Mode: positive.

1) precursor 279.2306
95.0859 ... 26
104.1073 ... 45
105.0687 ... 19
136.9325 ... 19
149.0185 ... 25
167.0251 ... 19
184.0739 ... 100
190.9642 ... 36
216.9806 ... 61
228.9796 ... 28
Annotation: Small ions: 95.0859 C7H11+. Elutes at 6.1 min.

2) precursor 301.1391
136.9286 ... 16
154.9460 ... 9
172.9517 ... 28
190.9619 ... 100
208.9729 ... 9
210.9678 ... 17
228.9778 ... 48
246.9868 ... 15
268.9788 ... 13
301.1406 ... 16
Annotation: Best ion formula, uncertain: C16H22NaO4+. Another ion of the same compound would help confirm this. Much of the strong signal is not assigned to this ion. Elutes at 6.4 min.

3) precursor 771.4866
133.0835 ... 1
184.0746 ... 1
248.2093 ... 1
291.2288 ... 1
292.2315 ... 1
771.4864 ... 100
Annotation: Probably PS 34:5, C40H68NO10P, as [M+NH4]+. This scan alone may not settle the call. Confidence 0.72. Elutes at 6.4 min.
Fragment ions: 291.2288 = C14H31N2O4+; 771.4864 = C40H72N2O10P+ (precursor)

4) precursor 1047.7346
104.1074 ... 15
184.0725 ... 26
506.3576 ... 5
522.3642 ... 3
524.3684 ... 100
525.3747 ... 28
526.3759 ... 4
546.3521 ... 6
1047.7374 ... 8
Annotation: Ion formula C52H109N2O14P2+; adduct and structure open. Much of the strong signal is not assigned to this ion. Elutes at 6.5 min.

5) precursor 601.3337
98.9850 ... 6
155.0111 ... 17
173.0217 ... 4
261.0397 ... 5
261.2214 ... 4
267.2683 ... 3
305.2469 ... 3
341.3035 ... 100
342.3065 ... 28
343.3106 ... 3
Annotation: Probably LPI 18:0, C27H53O12P, as [M+H]+. Confidence 0.78. Elutes at 6.7 min.
Fragment ions: 98.9850 = H4O4P+; 155.0111 = C3H8O5P+; 261.0397 = C13H9O6+; 261.2214 = C18H29O+; 341.3035 = C21H41O3+

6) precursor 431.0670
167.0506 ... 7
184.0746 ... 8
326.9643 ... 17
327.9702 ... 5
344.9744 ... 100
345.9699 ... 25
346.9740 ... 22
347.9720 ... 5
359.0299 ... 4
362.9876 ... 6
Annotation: Reads as inorganic or metal-containing ion. Confidence 0.80. Elutes at 6.8 min.

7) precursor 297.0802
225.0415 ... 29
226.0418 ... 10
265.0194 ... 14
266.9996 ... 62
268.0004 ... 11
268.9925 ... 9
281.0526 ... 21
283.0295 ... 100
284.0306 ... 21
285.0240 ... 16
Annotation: Reads as siloxane background ion. This scan alone may not settle the call. Confidence 0.93. Elutes at 7.0 min.

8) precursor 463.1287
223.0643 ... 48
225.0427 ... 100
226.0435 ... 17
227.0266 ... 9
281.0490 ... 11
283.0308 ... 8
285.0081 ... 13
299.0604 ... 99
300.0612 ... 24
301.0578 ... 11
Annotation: No confident match or formula. Elutes at 7.1 min.

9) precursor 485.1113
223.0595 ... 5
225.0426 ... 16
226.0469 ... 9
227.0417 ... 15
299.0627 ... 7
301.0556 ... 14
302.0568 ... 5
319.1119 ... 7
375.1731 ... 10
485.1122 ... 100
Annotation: Best ion formula, uncertain: C23H21F3N2NaO3S+. Another ion of the same compound would help confirm this. Confidence 0.89. Elutes at 7.1 min.

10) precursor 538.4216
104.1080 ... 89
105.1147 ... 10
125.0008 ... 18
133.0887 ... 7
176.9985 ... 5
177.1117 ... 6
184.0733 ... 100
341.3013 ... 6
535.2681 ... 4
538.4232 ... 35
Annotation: Tentatively the lipid LPC O-20:0 (C28H60NO6P, [M+H]+). Confidence 0.66. Elutes at 7.2 min.
Fragment ions: 104.1080 = C5H14NO+; 125.0008 = C2H6O4P+; 184.0733 = C5H15NO4P+; 538.4232 = C28H61NO6P+ (precursor)

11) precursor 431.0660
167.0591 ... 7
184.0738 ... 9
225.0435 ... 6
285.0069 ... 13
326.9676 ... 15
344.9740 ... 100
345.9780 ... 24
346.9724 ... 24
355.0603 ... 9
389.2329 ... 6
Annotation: Reads as inorganic or metal-containing ion. Confidence 0.80. Elutes at 7.5 min.

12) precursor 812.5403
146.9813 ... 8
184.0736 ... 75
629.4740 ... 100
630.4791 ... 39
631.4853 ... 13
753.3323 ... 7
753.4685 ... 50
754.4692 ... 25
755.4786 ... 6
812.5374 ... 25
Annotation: Tentatively the lipid PC 34:2;O2 (C42H80NO10P, [M+Na]+). Confidence 0.61. Elutes at 7.7 min.
Fragment ions: 146.9813 = C2H5NaO4P+; 753.4685 = C39H71NaO10P+ (loss of C3H9N); 755.4786 = C39H73NaO10P+ (loss of C3H7N); 812.5374 = C42H80NNaO10P+ (precursor)

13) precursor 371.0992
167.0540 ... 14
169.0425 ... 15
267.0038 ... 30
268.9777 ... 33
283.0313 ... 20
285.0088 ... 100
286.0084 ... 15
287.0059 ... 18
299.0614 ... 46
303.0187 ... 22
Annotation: Reads as siloxane background ion. Confidence 0.95. Elutes at 7.7 min.

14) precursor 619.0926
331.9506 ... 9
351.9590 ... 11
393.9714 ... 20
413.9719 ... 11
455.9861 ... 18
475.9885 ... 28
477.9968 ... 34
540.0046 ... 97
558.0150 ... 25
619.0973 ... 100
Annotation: Reads as inorganic or metal-containing ion. This scan alone may not settle the call. Confidence 0.78. Elutes at 7.8 min.

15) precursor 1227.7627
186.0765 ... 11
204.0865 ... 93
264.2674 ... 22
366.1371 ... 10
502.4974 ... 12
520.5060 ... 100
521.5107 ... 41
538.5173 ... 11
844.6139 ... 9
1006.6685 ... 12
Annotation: Ion formula C60H111N2O23+; adduct and structure open. Much of the strong signal is not assigned to this ion. Elutes at 7.9 min.

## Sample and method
Source given for the study: animalia
MS platform: maXis
Preparation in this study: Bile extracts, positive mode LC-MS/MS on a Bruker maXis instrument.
Method: positive mode LC-MS/MS, maXis
Material: bile
Data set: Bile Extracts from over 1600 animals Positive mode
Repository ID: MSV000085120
